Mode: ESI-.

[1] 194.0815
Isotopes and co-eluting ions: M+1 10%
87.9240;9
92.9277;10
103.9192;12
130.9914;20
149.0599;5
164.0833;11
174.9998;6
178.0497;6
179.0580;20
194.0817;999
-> C10H12NO3-; most likely C10H13NO3 as [M-H]-. No structure assigned. Retention 417 s. Energy setting: 40.

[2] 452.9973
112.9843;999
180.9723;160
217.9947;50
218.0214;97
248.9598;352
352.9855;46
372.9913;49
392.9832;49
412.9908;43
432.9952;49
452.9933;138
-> Reads as inorganic or metal-containing ion. This scan alone may not settle the call. (p = 0.78) The spectrum may be mixed. Retention 418 s. Energy setting: 40.

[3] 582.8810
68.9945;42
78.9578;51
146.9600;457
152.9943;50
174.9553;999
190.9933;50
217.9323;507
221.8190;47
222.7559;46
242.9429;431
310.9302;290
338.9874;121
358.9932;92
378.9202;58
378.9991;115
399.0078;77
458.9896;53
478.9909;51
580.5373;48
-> Reads as inorganic or metal-containing ion. (p = 0.80) The spectrum may be mixed. Retention 418 s. Energy setting: 40.

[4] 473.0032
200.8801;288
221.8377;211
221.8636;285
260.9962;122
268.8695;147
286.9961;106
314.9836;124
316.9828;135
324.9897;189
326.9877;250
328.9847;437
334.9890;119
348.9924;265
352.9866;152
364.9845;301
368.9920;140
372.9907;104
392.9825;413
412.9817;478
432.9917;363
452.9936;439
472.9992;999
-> Precursor loses HF to 452.9936, C2H4O2 to 412.9817. Formula: undetermined. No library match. The spectrum may be mixed. Retention 418 s. Energy setting: 40.

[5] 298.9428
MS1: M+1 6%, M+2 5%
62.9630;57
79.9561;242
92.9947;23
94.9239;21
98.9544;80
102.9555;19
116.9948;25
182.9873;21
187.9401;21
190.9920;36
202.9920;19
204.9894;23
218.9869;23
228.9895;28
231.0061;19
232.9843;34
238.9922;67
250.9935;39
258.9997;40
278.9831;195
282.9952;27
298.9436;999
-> Reads as inorganic or metal-containing ion. This scan alone may not settle the call. (p = 0.78). Retention 419 s. Energy setting: 40.

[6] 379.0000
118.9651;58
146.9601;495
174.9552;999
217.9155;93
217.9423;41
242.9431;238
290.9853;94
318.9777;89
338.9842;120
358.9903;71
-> Reads as inorganic or metal-containing ion. (p = 0.80) The spectrum may be mixed. Retention 419 s. Energy setting: 40.

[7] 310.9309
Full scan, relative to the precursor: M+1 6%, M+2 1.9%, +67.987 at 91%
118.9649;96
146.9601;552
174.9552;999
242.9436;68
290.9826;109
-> Reads as inorganic or metal-containing ion. This scan alone may not settle the call. (p = 0.78). Retention 419 s. Energy setting: 40.

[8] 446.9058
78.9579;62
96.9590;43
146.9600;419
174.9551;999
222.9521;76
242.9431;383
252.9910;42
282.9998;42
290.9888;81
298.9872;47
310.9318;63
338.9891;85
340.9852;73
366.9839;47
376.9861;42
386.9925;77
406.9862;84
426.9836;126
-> Reads as inorganic or metal-containing ion. (p = 0.80) The spectrum may be mixed. Retention 419 s. Energy setting: 40.

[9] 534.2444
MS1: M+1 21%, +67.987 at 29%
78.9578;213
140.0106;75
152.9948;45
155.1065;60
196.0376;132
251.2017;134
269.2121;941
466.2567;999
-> Probably PE 16:0, C21H42NO8P, as [M-H+HCOONa]-. This ion alone may not settle the call. (p = 0.83). Retention 420 s. Energy setting: 40.
Peak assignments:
78.9578 O3P-
155.1065 C9H15O2-
251.2017 C16H27O2-
269.2121 C16H29O3-

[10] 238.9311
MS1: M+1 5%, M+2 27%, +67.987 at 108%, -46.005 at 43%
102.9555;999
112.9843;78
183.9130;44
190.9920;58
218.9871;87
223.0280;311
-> Reads as salt cluster ion (C3H3O6ClNa3-). (p = 0.93). Retention 420 s. Energy setting: 40.

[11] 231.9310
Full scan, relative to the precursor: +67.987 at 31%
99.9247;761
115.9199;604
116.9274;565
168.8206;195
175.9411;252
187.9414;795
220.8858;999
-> Reads as inorganic or metal-containing ion. (p = 0.80). Retention 420 s. Energy setting: 40.

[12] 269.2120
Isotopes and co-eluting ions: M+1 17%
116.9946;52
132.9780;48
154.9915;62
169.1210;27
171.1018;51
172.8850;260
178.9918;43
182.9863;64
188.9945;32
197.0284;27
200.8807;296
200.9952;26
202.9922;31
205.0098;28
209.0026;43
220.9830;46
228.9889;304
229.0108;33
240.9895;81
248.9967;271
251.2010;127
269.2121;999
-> Ion formula C16H29O3-; adduct and structure open. Retention 420 s. Energy setting: 40.

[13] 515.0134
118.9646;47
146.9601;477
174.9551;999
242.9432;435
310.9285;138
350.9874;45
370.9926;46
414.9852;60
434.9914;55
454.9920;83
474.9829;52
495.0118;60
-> Reads as inorganic or metal-containing ion. This scan alone may not settle the call. (p = 0.78) The spectrum may be mixed. Retention 420 s. Energy setting: 40.

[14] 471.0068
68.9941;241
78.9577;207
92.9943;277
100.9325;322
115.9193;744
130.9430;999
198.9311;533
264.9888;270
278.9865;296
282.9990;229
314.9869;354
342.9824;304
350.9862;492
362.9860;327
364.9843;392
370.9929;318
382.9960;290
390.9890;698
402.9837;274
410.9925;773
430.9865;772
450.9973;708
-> Reads as inorganic or metal-containing ion. This scan alone may not settle the call. (p = 0.78) The spectrum may be mixed. Retention 420 s. Energy setting: 40.

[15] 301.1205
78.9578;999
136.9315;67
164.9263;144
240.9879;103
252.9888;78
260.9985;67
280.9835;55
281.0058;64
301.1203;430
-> C14H22O5P-; most likely C14H23O5P as [M-H]-. No structure assigned. (p = 0.85) The spectrum may be mixed. Retention 420 s. Energy setting: 40.
Peak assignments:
78.9578 O3P-
301.1203 precursor

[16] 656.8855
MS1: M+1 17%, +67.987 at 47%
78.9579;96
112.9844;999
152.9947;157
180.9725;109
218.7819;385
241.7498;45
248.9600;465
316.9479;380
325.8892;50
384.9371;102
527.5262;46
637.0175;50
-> Reads as inorganic or metal-containing ion. (p = 0.80). Retention 420 s. Energy setting: 40.

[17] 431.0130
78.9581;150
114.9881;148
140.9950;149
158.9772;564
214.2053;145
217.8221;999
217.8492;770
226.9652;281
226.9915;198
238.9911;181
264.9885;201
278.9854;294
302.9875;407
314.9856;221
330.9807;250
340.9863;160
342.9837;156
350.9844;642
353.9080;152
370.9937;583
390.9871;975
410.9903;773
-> Reads as inorganic or metal-containing ion. This scan alone may not settle the call. (p = 0.78) The spectrum may be mixed. Retention 421 s. Energy setting: 40.

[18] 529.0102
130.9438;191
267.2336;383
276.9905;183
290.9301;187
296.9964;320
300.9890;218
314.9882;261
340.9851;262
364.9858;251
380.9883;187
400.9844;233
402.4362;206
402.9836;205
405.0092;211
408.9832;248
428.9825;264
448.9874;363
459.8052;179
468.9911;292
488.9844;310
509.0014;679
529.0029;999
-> Precursor loses HF to 509.0014, C2H4O2 to 468.9911. Formula: undetermined. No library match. The spectrum may be mixed. Retention 421 s. Energy setting: 40.

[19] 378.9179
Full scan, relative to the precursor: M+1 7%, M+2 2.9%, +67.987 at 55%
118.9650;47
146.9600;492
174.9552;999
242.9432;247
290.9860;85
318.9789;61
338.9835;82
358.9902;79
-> Reads as inorganic or metal-containing ion. (p = 0.80). Retention 422 s. Energy setting: 40.

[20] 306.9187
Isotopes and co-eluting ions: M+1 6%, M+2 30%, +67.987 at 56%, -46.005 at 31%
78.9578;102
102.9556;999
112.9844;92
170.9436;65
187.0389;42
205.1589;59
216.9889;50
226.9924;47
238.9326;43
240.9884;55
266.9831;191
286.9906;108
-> Reads as inorganic or metal-containing ion. This scan alone may not settle the call. (p = 0.78). Retention 422 s. Energy setting: 40.

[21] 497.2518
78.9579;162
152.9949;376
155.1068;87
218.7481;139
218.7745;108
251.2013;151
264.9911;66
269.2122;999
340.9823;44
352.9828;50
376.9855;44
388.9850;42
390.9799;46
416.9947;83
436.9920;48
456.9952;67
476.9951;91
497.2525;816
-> Tentative composition C22H42O10P-. The spectrum may be mixed. Retention 422 s. Energy setting: 40.
Peak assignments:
78.9579 O3P-
152.9949 C3H6O5P-
155.1068 C9H15O2-
251.2013 C16H27O2-
269.2122 C16H29O3-
497.2525 precursor

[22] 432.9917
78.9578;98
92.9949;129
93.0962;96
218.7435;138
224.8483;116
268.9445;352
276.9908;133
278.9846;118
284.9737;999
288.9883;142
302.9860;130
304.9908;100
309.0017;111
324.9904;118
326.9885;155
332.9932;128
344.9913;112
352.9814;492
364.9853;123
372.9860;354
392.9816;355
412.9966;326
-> Reads as metal adduct ion. (p = 0.60) The spectrum may be mixed. Retention 423 s. Energy setting: 40.

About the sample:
Species: Edwardsiella tarda
Instrument: Agilent 6470A
Treatment: exogenous L-arginine
Medium: M9 minimal medium
Material: Bacterial cells
Time: 5 h
Strain: ATCC 15947
Sample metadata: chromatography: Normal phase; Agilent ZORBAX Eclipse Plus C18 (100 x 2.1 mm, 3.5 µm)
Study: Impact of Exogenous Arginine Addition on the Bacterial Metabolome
